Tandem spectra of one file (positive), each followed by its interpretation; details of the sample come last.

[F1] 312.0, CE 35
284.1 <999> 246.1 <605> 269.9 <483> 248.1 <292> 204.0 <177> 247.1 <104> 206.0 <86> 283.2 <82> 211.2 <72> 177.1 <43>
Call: Reads as inorganic or metal-containing ion. A better scan would help confirm this. tR 1.5 min.

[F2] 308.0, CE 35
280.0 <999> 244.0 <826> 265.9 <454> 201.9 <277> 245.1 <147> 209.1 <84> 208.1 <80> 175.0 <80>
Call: Reads as inorganic or metal-containing ion. A better scan would help confirm this. tR 1.6 min.

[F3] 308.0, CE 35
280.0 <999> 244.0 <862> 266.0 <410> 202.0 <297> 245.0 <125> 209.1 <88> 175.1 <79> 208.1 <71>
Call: Reads as inorganic or metal-containing ion. A better scan would help confirm this. tR 1.4 min.

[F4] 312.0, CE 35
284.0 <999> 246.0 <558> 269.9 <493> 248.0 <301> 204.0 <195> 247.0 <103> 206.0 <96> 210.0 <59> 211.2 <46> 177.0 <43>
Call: Reads as inorganic or metal-containing ion. A better scan would help confirm this. tR 1.5 min.

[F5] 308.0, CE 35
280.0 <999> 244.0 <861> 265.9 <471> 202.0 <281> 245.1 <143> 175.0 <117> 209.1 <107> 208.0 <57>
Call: Reads as inorganic or metal-containing ion. A better scan would help confirm this. tR 1.6 min.

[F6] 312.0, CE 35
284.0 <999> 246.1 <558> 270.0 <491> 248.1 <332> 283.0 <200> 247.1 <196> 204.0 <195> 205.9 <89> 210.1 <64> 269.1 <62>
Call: Reads as inorganic or metal-containing ion. A better scan would help confirm this. tR 1.5 min.

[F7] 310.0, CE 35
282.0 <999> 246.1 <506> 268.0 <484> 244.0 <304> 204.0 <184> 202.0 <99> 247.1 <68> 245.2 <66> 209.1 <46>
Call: Reads as inorganic or metal-containing ion. A better scan would help confirm this. tR 1.5 min.

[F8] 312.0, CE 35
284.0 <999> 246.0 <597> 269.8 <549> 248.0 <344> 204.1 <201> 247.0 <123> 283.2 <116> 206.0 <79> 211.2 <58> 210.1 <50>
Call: Reads as inorganic or metal-containing ion. A better scan would help confirm this. tR 1.4 min.

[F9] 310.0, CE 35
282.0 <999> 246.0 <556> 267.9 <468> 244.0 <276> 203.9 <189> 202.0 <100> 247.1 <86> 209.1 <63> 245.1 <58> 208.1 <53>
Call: Reads as inorganic or metal-containing ion. A better scan would help confirm this. tR 1.6 min.

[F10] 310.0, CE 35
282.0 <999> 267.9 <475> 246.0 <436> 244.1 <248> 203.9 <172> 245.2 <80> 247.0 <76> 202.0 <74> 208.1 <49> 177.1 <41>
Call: Reads as inorganic or metal-containing ion. A better scan would help confirm this. tR 1.4 min.

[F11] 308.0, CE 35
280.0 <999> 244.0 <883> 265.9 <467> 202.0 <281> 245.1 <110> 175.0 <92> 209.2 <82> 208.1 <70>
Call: Reads as inorganic or metal-containing ion. A better scan would help confirm this. tR 1.5 min.

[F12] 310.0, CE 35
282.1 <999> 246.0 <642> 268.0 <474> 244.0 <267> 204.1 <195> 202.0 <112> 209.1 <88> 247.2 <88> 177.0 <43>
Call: Reads as inorganic or metal-containing ion. A better scan would help confirm this. tR 1.5 min.

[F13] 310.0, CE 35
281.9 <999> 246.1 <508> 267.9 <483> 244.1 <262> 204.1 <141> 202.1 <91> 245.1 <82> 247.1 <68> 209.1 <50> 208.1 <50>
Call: Reads as inorganic or metal-containing ion. A better scan would help confirm this. tR 1.5 min.

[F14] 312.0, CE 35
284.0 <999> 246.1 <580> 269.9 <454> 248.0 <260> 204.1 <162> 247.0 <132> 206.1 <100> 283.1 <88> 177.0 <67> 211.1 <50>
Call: Reads as inorganic or metal-containing ion. A better scan would help confirm this. tR 1.4 min.

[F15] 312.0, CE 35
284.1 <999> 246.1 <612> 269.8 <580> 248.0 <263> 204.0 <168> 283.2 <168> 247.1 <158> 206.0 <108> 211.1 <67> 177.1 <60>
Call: Reads as inorganic or metal-containing ion. A better scan would help confirm this. tR 1.5 min.

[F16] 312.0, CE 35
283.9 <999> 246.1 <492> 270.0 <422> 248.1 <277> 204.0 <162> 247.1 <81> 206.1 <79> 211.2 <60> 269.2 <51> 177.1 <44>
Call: Reads as inorganic or metal-containing ion. A better scan would help confirm this. tR 1.4 min.

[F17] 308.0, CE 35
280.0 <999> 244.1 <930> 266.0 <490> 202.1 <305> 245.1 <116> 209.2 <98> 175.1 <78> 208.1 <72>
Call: Reads as inorganic or metal-containing ion. A better scan would help confirm this. tR 1.5 min.

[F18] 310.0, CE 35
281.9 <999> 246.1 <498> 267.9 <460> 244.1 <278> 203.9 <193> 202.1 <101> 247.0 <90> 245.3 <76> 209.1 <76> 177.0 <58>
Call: Reads as inorganic or metal-containing ion. A better scan would help confirm this. tR 1.5 min.

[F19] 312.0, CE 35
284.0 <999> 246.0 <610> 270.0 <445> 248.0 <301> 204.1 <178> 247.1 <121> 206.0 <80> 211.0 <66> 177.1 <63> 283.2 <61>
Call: Reads as inorganic or metal-containing ion. A better scan would help confirm this. tR 1.4 min.

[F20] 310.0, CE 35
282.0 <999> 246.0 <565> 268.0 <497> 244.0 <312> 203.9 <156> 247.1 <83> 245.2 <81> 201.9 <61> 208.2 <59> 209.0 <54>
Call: Reads as inorganic or metal-containing ion. A better scan would help confirm this. tR 1.6 min.

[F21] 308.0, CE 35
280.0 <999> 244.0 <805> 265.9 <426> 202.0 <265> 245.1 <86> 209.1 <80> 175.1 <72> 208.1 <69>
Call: Reads as inorganic or metal-containing ion. A better scan would help confirm this. tR 1.5 min.

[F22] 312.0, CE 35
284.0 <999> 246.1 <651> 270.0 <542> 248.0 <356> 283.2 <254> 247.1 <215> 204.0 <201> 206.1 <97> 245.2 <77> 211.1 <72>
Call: Reads as inorganic or metal-containing ion. A better scan would help confirm this. tR 1.6 min.

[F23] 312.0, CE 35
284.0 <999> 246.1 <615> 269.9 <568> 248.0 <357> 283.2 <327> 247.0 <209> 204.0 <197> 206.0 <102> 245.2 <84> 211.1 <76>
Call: Reads as inorganic or metal-containing ion. A better scan would help confirm this. tR 1.6 min.

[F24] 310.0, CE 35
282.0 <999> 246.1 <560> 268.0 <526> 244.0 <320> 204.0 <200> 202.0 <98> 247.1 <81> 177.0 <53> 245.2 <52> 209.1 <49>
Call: Reads as inorganic or metal-containing ion. A better scan would help confirm this. tR 1.4 min.

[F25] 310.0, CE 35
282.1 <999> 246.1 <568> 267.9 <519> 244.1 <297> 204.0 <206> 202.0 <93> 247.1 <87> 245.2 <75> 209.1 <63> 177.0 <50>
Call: Reads as inorganic or metal-containing ion. A better scan would help confirm this. tR 1.4 min.

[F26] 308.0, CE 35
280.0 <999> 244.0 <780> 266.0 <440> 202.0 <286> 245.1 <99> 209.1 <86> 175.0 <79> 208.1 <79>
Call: Reads as inorganic or metal-containing ion. A better scan would help confirm this. tR 1.4 min.

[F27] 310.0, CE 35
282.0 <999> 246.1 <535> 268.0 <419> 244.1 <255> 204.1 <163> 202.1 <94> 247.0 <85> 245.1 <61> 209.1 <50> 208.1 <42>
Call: Reads as inorganic or metal-containing ion. A better scan would help confirm this. tR 1.6 min.

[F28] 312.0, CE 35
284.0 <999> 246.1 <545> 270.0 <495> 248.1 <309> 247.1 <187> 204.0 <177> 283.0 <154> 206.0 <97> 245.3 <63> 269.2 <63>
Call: Reads as inorganic or metal-containing ion. A better scan would help confirm this. tR 1.4 min.

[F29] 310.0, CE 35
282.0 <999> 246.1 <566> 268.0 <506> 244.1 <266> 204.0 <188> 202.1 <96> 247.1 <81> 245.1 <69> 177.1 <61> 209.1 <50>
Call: Reads as inorganic or metal-containing ion. A better scan would help confirm this. tR 1.4 min.

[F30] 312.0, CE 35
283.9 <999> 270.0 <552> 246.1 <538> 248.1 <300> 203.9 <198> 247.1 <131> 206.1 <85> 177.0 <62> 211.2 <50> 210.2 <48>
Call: Reads as inorganic or metal-containing ion. A better scan would help confirm this. tR 1.6 min.

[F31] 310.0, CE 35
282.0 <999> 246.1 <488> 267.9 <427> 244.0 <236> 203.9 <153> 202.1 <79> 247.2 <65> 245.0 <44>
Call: Reads as inorganic or metal-containing ion. A better scan would help confirm this. tR 1.3 min.

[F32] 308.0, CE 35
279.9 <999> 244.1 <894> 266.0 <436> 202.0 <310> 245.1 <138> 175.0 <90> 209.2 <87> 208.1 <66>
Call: Reads as inorganic or metal-containing ion. A better scan would help confirm this. tR 1.5 min.

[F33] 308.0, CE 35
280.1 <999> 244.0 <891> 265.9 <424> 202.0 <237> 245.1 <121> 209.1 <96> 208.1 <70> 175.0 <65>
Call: Reads as inorganic or metal-containing ion. A better scan would help confirm this. tR 1.4 min.

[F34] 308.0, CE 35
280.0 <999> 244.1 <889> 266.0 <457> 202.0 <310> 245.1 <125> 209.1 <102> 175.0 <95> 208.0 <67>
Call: Reads as inorganic or metal-containing ion. A better scan would help confirm this. tR 1.6 min.

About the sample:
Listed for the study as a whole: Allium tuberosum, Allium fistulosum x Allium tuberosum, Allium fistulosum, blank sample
MS platform: LTQ-FT (Thermo Fisher Scientific)
Sample metadata: cultivar: Nakamidori; organism: Allium fistulosum x Allium tuberosum; tissue: leaf
Dataset: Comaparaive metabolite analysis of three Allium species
